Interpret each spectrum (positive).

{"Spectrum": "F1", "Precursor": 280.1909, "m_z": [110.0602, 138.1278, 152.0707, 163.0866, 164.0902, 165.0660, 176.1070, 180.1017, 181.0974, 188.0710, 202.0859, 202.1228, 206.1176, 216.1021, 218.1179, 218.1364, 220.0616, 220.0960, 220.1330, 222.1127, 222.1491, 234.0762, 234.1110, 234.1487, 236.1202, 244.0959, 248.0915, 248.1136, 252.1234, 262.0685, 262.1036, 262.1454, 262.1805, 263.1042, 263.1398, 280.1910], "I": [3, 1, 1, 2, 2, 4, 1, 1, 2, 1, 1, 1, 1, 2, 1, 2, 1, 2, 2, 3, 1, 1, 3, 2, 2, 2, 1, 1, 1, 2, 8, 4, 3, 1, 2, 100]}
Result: Best ion formula, uncertain: C16H26NO3+. A better scan would help confirm this. Retention 2.7 min.

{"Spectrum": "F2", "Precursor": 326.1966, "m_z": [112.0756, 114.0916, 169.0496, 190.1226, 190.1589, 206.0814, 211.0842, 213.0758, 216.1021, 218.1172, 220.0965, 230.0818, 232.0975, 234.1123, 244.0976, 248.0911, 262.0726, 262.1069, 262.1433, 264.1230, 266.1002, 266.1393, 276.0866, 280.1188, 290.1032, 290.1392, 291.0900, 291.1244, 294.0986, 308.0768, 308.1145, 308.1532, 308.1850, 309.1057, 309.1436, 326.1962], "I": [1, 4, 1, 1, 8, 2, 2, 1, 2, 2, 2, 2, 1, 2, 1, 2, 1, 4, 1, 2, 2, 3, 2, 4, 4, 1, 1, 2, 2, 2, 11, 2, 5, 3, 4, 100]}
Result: Probably not a sample metabolite as such: calcium adduct ion, CaC11H32N3O5+. Confidence 0.65. Retention 2.7 min.

{"Spectrum": "F3", "Precursor": 337.1396, "m_z": [110.0600, 111.0442, 157.1013, 159.0806, 161.0962, 164.0708, 173.0961, 175.0751, 188.1069, 213.0907, 227.1065, 233.1287, 245.0821, 246.1123, 248.1288, 255.1043, 259.1049, 263.1002, 273.1178, 274.1077, 275.1395, 277.1180, 287.1031, 291.0937, 291.1328, 292.1163, 293.1505, 301.1150, 302.1008, 305.1133, 305.1495, 319.0898, 319.1285, 319.1662, 320.1138, 337.1399], "I": [2, 2, 2, 3, 3, 3, 3, 2, 2, 3, 3, 2, 2, 3, 3, 2, 4, 3, 6, 3, 4, 7, 5, 3, 12, 4, 3, 7, 4, 11, 3, 5, 34, 7, 9, 100], "label": ["C6H8NO+", "C6H7O2+", "C12H13+", "C11H11O+", "C11H13O+", "C9H10NO2+", "C12H13O+", "C11H11O2+", "C12H14NO+", "C14H13O2+", "C15H15O2+", "C13H17N2O2+", "", "C14H16NO3+ (loss of C2H5NO3)", "C14H18NO3+ (loss of C2H3NO3)", "", "C11H17NO6+•", "", "", "C15H16NO4+ (loss of CH5NO2)", "C15H19N2O3+ (loss of CH2O3)", "C14H17N2O4+ (loss of C2H4O2)", "C15H15N2O4+ (loss of CH6O2)", "", "", "", "C15H21N2O4+ (loss of CO2)", "", "", "C15H17N2O5+ (loss of CH4O)", "", "", "C16H19N2O5+ (loss of H2O)", "", "C16H18NO6+ (loss of NH3)", "precursor"]}
Result: Best ion formula, uncertain: C16H21N2O6+. Confidence 0.90. Retention 2.8 min.

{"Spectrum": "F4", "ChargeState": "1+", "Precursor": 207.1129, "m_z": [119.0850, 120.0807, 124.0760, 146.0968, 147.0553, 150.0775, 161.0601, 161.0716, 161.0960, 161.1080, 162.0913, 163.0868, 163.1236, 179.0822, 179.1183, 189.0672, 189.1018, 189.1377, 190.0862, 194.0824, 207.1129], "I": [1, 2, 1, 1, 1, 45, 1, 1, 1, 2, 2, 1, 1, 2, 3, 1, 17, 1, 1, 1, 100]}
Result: The ion is C11H15N2O2+. Retention 2.7 min.

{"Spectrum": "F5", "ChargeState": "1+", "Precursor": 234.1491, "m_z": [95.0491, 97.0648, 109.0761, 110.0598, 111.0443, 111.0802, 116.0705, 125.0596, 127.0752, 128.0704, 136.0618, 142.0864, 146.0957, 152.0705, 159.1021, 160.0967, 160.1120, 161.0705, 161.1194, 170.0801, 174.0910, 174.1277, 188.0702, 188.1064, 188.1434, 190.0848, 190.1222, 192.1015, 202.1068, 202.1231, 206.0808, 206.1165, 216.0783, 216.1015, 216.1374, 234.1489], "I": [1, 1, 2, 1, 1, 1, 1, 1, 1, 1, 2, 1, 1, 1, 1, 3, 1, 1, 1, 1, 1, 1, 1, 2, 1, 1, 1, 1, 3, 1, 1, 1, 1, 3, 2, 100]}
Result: The ion is C14H20NO2+. Retention 2.9 min.

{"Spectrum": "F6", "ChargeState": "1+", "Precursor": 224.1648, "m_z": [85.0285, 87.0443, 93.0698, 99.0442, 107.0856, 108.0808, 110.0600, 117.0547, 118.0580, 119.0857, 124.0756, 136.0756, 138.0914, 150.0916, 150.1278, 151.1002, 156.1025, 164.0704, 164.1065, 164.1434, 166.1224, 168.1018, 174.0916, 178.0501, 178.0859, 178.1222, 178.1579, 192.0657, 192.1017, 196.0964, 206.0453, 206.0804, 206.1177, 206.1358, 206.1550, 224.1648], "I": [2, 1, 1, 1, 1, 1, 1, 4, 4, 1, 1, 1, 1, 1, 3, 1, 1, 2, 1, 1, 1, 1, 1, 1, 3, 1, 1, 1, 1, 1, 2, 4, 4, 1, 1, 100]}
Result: The ion is C13H22NO2+. A better scan would help confirm this. Retention 2.9 min.

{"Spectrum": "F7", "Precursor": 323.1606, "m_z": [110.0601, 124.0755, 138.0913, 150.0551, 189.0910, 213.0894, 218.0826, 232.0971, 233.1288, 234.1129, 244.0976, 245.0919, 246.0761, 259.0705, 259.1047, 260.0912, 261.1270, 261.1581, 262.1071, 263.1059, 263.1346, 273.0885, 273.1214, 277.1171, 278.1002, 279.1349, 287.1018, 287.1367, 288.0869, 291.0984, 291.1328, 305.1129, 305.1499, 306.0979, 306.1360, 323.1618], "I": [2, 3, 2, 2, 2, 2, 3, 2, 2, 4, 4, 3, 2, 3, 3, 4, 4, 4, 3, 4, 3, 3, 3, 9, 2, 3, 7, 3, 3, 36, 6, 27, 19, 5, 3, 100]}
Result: Best ion formula, uncertain: C16H23N2O5+. The call may need more than this one scan. Retention 2.9 min.

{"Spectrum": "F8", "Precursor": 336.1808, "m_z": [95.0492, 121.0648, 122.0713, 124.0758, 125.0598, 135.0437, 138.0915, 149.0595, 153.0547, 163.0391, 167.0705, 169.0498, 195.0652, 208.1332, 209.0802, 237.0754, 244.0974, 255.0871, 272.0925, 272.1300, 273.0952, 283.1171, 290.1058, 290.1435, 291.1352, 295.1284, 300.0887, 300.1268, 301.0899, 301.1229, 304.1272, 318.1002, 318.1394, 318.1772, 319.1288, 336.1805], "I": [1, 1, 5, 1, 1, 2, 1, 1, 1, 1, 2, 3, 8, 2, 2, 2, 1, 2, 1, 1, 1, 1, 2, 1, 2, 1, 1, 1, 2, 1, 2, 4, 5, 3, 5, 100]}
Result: Best ion formula, uncertain: C18H26NO5+. The call may need more than this one scan. Retention 2.8 min.

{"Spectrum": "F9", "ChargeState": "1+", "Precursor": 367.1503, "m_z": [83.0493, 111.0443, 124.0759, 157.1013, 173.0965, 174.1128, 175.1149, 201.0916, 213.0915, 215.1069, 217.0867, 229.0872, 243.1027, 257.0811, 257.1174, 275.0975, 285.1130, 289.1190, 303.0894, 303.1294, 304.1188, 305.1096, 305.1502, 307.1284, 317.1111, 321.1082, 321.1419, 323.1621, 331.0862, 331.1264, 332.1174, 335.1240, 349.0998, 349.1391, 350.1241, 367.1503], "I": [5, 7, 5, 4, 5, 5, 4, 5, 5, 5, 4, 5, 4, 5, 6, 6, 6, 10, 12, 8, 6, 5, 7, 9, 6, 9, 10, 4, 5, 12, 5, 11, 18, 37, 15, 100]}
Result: Precursor loses NH3 to 350.1241, H2O to 349.1391, CH4O to 335.1240, C2H6O to 321.1082. Fragments with one fitting formula: 174.1128 C8H16NO3+, 157.1013 C12H13+, 124.0759 C7H10NO+, 111.0443 C6H7O2+, 83.0493 C5H7O+. Retention 2.8 min.

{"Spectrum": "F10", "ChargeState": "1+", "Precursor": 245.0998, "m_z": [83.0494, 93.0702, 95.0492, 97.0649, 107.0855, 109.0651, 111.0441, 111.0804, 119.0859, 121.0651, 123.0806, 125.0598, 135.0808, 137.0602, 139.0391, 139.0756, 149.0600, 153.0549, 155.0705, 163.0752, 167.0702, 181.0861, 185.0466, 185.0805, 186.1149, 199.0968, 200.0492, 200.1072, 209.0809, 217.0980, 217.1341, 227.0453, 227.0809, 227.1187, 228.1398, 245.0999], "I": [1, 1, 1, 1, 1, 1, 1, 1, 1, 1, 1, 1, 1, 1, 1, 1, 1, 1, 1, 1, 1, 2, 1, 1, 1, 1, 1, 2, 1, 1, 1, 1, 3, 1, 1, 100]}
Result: The ion is C9H18NaO6+. This ion alone may not settle the call. Retention 2.8 min.

{"Spectrum": "F11", "Precursor": 280.1183, "m_z": [98.0601, 110.0601, 160.0756, 163.0866, 164.0903, 165.0660, 167.0819, 174.0912, 176.1072, 188.0707, 188.1074, 192.1022, 194.1178, 202.0862, 204.1012, 206.1172, 207.1127, 216.1018, 218.1176, 220.0970, 220.1323, 230.0810, 234.0777, 234.1119, 234.1485, 244.0961, 248.0917, 248.1118, 252.1231, 262.0709, 262.1064, 262.1454, 262.1817, 263.1031, 263.1375, 280.1186], "I": [3, 18, 5, 3, 3, 5, 3, 8, 4, 6, 4, 3, 3, 14, 4, 4, 3, 12, 4, 9, 4, 5, 4, 14, 4, 8, 22, 7, 3, 4, 66, 5, 4, 4, 4, 100], "label": ["C5H8NO+", "C6H8NO+", "C10H10NO+", "", "", "", "", "C11H12NO+", "C11H14NO+", "C11H10NO2+ (loss of C3H8O3)", "C12H14NO+ (loss of C2H4O4)", "C11H14NO2+ (loss of C3H4O3)", "C11H16NO2+ (loss of C3H2O3)", "C12H12NO2+ (loss of C2H6O3)", "C12H14NO2+ (loss of C2H4O3)", "C12H16NO2+ (loss of C2H2O3)", "", "C13H14NO2+ (loss of CH2O2 + H2O)", "C13H16NO2+ (loss of CH2O3)", "C12H14NO3+ (loss of C2H4O2)", "", "C13H12NO3+ (loss of CH6O2)", "", "C13H16NO3+ (loss of CH2O2)", "", "C14H14NO3+ (loss of 2 H2O)", "C13H14NO4+ (loss of CH4O)", "", "C13H18NO4+ (loss of CO)", "", "", "", "", "", "", "precursor"]}
Result: The ion is C14H18NO5+. Confidence 1.00. Retention 2.7 min.

{"Spectrum": "F12", "ChargeState": "1+", "Precursor": 353.1347, "m_z": [159.0805, 173.0959, 178.0866, 199.1120, 201.0908, 217.0970, 220.0979, 243.1003, 245.0919, 261.0852, 261.1150, 271.0978, 275.1007, 289.0784, 289.1123, 290.1024, 291.1331, 292.0821, 293.1118, 303.0981, 307.0889, 307.1261, 308.1106, 309.1480, 317.1090, 317.1455, 318.0992, 321.1082, 321.1451, 325.1860, 335.0862, 335.1229, 335.1609, 336.1058, 336.1501, 353.1332], "I": [6, 7, 8, 6, 9, 11, 8, 6, 5, 10, 5, 9, 8, 6, 14, 7, 8, 28, 9, 7, 8, 16, 6, 5, 13, 7, 6, 17, 9, 5, 18, 55, 19, 10, 6, 100], "label": ["C11H11O+", "C12H13O+", "C10H12NO2+", "C14H15O+", "C13H13O2+", "C12H13N2O2+", "C12H14NO3+", "", "C13H13N2O3+", "C10H15NO7+•", "", "", "C11H17NO7+•", "", "", "C15H16NO5+ (loss of CH5NO2)", "", "C14H14NO6+ (loss of C2H7NO)", "", "C15H15N2O5+ (loss of CH6O2)", "", "", "", "", "", "", "", "C15H17N2O6+ (loss of CH4O)", "", "", "", "C16H19N2O6+ (loss of H2O)", "", "", "", "precursor"]}
Result: Best ion formula, uncertain: C16H21N2O7+. A better scan would help confirm this. Confidence 0.89. Retention 2.9 min.

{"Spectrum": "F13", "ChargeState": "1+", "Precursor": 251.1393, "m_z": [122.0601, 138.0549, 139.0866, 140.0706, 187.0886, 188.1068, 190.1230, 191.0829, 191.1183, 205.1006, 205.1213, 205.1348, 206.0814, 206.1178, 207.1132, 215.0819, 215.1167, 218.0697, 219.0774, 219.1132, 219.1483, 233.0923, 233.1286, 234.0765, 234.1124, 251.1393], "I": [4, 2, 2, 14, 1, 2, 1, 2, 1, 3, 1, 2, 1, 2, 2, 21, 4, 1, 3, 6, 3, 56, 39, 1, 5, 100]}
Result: Ion C13H19N2O3+, likely [M+H]+ of C13H18N2O3; structure open. Retention 2.8 min.

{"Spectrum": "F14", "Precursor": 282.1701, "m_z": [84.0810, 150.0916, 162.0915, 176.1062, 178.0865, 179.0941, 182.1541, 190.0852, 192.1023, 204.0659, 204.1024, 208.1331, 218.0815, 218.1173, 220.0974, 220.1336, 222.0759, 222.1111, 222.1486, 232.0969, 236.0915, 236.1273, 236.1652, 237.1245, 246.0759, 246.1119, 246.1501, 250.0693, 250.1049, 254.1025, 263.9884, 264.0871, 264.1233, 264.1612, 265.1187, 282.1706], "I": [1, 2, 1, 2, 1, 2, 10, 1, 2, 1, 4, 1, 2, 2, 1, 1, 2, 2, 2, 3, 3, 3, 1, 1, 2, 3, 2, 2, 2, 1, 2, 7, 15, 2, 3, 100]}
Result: Ion C15H24NO4+, likely [M+H]+ of C15H23NO4; structure open. Retention 2.8 min.

{"Spectrum": "F15", "ChargeState": "1+", "Precursor": 339.1553, "m_z": [124.0761, 152.0707, 163.0752, 173.0959, 187.0754, 189.0904, 190.0863, 201.0907, 204.1024, 213.0916, 229.0865, 232.0970, 262.1064, 275.0972, 275.1337, 276.0917, 276.1199, 277.1180, 277.1558, 279.0974, 279.1338, 289.1183, 293.1106, 293.1496, 294.1339, 295.1281, 303.0938, 303.1323, 304.1188, 307.0929, 307.1293, 321.1067, 321.1449, 322.0920, 322.1310, 339.1566], "I": [4, 4, 3, 3, 3, 3, 3, 3, 4, 3, 3, 3, 3, 6, 3, 4, 6, 4, 4, 5, 4, 5, 9, 5, 6, 4, 6, 10, 5, 5, 9, 21, 27, 4, 11, 100], "label": ["C7H10NO+", "C8H10NO2+", "C10H11O2+", "C12H13O+", "C12H11O2+", "C12H13O2+", "C11H12NO2+", "C13H13O2+", "C12H14NO2+", "C14H13O2+", "C14H13O3+", "C13H14NO3+", "", "", "", "", "", "C14H17N2O4+ (loss of C2H6O2)", "C15H21N2O3+ (loss of CH2O3)", "C13H15N2O5+ (loss of C3H8O)", "C14H19N2O4+ (loss of C2H4O2)", "C15H17N2O4+ (loss of CH6O2)", "", "C15H21N2O4+ (loss of CH2O2)", "C15H20NO5+ (loss of CH3NO)", "C14H19N2O5+ (loss of C2H4O)", "", "", "C16H18NO5+ (loss of H2O + NH3)", "", "C15H19N2O5+ (loss of CH4O)", "", "C16H21N2O5+ (loss of H2O)", "", "", "precursor"]}
Result: Best ion formula, uncertain: C16H23N2O6+. Confidence 0.55. Retention 2.8 min.
Ranked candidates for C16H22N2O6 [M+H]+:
- Pyriferine b, C=C1CCC(OC)C(=O)C1=C(O)C1(C)NC(=O)CCC(N)C(=O)O1, p=0.11
- other, p=0.89

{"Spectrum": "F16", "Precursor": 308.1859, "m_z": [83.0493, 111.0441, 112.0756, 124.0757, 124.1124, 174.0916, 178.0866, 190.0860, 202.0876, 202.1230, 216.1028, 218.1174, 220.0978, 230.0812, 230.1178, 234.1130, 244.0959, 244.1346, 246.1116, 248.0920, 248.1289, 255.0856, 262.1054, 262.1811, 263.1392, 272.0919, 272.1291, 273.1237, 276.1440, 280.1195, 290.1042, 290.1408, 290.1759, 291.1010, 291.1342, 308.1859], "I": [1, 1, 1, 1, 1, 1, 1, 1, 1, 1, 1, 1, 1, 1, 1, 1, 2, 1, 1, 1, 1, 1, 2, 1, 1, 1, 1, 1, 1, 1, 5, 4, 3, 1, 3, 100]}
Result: Best ion formula, uncertain: C17H26NO4+. A better scan would help confirm this. Retention 2.8 min.

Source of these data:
Source given for the study: environmental samples
Acquired on: Q Exactive
Study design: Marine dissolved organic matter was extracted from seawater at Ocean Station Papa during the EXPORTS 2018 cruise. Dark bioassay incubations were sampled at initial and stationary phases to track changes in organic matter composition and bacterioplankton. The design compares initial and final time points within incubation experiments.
Run details: material: seawater dissolved organic matter extract; extract: PPL solid-phase extraction, methanol eluate
Dataset: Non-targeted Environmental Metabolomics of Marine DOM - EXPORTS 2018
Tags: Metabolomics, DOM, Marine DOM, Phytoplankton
